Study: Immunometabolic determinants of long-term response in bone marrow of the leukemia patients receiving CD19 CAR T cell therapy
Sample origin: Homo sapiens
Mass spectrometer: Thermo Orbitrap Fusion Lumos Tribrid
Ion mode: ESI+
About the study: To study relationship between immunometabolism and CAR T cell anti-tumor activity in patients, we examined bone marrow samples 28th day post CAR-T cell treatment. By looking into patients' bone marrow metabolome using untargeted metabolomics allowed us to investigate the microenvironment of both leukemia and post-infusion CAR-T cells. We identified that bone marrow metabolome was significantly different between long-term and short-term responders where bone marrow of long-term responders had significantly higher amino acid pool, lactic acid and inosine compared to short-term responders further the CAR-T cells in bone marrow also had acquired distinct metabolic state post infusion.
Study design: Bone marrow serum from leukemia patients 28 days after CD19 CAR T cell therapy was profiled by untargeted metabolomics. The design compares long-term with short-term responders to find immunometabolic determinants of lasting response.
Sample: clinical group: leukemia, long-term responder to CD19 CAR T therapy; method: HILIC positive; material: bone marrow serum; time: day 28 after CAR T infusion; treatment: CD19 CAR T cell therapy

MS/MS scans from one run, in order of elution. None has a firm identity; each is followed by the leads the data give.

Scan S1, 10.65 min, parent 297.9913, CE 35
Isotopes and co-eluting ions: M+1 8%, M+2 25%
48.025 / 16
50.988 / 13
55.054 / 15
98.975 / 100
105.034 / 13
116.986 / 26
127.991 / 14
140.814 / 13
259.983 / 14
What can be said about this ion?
Reads as inorganic or metal-containing ion. (p = 0.65)

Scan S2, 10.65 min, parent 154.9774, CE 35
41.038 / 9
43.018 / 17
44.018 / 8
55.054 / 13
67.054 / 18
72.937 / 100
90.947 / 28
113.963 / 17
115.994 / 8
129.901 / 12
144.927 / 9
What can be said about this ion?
Reads as inorganic or metal-containing ion. (p = 0.80)

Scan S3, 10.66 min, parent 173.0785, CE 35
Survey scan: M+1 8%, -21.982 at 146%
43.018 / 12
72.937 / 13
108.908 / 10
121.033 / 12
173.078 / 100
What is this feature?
Tentative composition C6H14NaO4+. A better scan would help confirm this.

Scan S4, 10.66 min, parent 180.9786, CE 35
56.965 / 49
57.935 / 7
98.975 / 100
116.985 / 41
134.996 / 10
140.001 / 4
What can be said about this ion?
Reads as inorganic or metal-containing ion. (p = 0.80) The spectrum may be mixed.

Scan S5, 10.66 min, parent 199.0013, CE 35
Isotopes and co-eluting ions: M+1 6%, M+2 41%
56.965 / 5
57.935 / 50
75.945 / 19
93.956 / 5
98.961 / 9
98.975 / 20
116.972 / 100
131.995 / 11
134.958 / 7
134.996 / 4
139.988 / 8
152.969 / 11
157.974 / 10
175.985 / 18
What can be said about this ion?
Reads as inorganic or metal-containing ion. (p = 0.80)

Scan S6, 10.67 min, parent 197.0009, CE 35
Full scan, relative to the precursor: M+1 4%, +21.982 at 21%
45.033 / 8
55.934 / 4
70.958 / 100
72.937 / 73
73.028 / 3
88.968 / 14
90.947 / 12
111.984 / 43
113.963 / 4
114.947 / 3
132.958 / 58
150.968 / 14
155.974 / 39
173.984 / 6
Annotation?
Reads as inorganic or metal-containing ion. (p = 0.80)

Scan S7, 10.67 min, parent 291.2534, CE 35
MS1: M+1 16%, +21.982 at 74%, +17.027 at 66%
57.070 / 51 (C4H9+)
66.082 / 6
71.085 / 27 (C5H11+)
71.087 / 6
85.101 / 18 (C6H13+)
89.059 / 100
124.930 / 6
133.086 / 14
151.096 / 17 (C6H15O4+)
223.220 / 5
240.075 / 6
280.879 / 6
Best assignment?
[M+H]+ of C16H34O4; probably 2-[2-(2-decoxyethoxy)ethoxy]ethanol, CCCCCCCCCCOCCOCCOCCO or a near isomer. Class: Organooxygen compounds. (p = 0.72).
Chance of each structure for C16H34O4 [M+H]+: 2-[2-(2-decoxyethoxy)ethoxy]ethanol, CCCCCCCCCCOCCOCCOCCO, p=0.72 | other, p=0.28

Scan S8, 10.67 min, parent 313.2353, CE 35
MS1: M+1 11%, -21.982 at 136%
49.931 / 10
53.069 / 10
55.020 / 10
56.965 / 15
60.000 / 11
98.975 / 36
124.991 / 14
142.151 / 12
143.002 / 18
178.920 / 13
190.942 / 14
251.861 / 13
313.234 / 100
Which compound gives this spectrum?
The ion is C16H34NaO4+. Another ion of the same compound would help confirm this. Much of the strong signal is not assigned to this ion.

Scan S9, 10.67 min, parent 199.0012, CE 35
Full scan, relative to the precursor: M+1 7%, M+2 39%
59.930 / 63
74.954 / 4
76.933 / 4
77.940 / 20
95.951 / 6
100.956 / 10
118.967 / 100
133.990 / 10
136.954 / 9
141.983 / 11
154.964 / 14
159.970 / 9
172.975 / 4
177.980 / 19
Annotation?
Reads as inorganic or metal-containing ion. (p = 0.80)

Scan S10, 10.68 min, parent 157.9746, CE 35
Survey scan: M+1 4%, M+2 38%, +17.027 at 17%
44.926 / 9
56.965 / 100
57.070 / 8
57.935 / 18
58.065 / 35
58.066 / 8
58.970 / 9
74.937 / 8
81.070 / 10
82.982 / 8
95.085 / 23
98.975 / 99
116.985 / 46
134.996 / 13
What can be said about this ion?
Reads as inorganic or metal-containing ion. (p = 0.80)

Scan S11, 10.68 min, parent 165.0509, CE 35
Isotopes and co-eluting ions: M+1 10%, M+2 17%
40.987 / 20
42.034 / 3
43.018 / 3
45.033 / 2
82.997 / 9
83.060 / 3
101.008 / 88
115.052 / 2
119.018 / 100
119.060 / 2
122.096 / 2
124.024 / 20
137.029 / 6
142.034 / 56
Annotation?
Probably not a sample metabolite as such: magnesium adduct ion, MgC6H9N2O2+. (p = 0.65)

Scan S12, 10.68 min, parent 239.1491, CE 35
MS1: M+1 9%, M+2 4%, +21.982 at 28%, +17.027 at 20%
45.033 / 100 (C2H5O+)
52.028 / 3
56.005 / 3
57.935 / 3
59.049 / 4
73.028 / 3
89.059 / 46 (C4H9O2+)
98.961 / 7
109.101 / 3
116.972 / 7
132.958 / 3
133.085 / 9 (C6H13O3+)
137.934 / 3
157.974 / 4
Which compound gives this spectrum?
[M+H]+ of C10H22O6; probably pentaethylene glycol, OCCOCCOCCOCCOCCO or a near isomer. Class: Organooxygen compounds. (p = 0.78).
Chance of each structure for C10H22O6 [M+H]+: pentaethylene glycol, OCCOCCOCCOCCOCCO, p=0.48 | other, p=0.52

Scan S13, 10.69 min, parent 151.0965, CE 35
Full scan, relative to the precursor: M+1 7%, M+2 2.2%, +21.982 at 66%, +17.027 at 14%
42.034 / 3
43.018 / 2
45.033 / 100 (C2H5O+)
89.059 / 8 (C4H9O2+)
Best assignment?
[M+H]+ of C6H14O4, probably Triethylene glycol, OCCOCCOCCO. Class: Organooxygen compounds. (p = 0.77).
Chance of each structure for C6H14O4 [M+H]+: Triethylene glycol, OCCOCCOCCO, p=0.77 | other, p=0.23

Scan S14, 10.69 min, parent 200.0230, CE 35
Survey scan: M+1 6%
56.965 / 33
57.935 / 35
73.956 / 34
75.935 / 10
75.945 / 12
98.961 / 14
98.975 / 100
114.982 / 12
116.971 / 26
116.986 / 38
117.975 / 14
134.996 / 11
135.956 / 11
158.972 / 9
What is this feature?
Reads as inorganic or metal-containing ion. (p = 0.80)

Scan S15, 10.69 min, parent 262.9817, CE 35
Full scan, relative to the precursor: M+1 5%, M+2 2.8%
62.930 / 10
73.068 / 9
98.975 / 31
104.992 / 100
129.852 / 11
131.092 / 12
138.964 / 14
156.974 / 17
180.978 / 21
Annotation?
Reads as inorganic or metal-containing ion. (p = 0.80)

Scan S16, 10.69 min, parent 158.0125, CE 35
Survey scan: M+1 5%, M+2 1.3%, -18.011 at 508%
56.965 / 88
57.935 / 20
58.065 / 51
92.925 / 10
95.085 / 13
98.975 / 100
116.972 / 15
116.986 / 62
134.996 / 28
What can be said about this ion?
Reads as inorganic or metal-containing ion. (p = 0.80)

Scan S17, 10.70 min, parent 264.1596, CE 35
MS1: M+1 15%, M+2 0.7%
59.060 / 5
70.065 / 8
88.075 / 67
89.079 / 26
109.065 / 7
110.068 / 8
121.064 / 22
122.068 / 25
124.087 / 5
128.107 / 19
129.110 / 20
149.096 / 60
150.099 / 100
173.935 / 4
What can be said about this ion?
C15H22NO3+; most likely C15H21NO3 as [M+H]+. No structure assigned. Much of the strong signal is not assigned to this ion.

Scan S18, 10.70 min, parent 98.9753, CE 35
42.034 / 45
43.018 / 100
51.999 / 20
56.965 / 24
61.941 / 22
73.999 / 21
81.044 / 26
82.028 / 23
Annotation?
Losses from the precursor: C2H2O to 56.965.

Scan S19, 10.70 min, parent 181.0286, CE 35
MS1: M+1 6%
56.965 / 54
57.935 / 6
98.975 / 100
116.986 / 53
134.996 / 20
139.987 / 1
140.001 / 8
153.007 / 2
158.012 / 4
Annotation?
Reads as inorganic or metal-containing ion. (p = 0.80)

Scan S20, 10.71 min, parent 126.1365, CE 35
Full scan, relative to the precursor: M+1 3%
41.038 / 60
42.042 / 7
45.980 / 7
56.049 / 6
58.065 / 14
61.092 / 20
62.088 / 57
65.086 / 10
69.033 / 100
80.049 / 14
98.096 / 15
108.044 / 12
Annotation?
Not annotated.

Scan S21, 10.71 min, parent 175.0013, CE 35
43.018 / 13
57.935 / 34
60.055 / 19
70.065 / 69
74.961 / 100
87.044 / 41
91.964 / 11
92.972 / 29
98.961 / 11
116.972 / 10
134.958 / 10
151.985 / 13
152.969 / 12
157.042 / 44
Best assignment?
Unknown. The spectrum may be mixed.

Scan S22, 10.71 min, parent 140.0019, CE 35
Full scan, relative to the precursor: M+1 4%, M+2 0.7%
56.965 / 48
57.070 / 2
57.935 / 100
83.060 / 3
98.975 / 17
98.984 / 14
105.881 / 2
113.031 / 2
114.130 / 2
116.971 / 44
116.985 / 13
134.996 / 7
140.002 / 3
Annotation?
Reads as inorganic or metal-containing ion. (p = 0.80)

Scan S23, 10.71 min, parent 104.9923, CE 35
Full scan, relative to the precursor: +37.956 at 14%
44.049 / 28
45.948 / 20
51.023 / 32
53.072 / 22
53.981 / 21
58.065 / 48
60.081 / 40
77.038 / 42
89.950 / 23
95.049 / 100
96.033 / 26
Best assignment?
No confident match or formula.

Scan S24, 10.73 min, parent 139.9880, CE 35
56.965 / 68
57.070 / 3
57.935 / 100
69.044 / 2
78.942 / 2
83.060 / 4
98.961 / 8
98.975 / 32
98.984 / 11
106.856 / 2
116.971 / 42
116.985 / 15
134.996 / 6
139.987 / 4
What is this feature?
Reads as inorganic or metal-containing ion. (p = 0.80) The spectrum may be mixed.

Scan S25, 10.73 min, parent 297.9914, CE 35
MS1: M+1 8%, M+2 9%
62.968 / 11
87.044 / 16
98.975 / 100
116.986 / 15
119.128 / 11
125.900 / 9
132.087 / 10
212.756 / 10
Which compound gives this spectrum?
Reads as inorganic or metal-containing ion. (p = 0.80)

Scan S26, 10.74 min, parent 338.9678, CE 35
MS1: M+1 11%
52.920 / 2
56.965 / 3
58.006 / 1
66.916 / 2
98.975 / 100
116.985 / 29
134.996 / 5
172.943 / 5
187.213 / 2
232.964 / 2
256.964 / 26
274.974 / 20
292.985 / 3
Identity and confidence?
Reads as inorganic or metal-containing ion. (p = 0.80)

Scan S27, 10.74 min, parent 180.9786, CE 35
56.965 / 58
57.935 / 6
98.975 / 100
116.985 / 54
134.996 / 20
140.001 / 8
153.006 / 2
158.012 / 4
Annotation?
Probably not a sample metabolite as such: calcium adduct ion, CaC4H3N3O3+. (p = 0.65) The spectrum may be mixed.

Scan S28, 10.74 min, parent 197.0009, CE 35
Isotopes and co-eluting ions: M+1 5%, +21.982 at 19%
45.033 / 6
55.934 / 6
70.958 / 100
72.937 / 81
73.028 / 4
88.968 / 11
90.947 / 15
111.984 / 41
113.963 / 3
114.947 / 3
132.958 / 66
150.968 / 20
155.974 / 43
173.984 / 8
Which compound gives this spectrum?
Reads as inorganic or metal-containing ion. (p = 0.80)

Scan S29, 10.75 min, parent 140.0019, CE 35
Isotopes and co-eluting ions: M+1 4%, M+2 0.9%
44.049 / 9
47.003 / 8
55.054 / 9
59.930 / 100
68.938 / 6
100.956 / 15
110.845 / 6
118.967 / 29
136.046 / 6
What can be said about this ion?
Reads as inorganic or metal-containing ion. (p = 0.80)
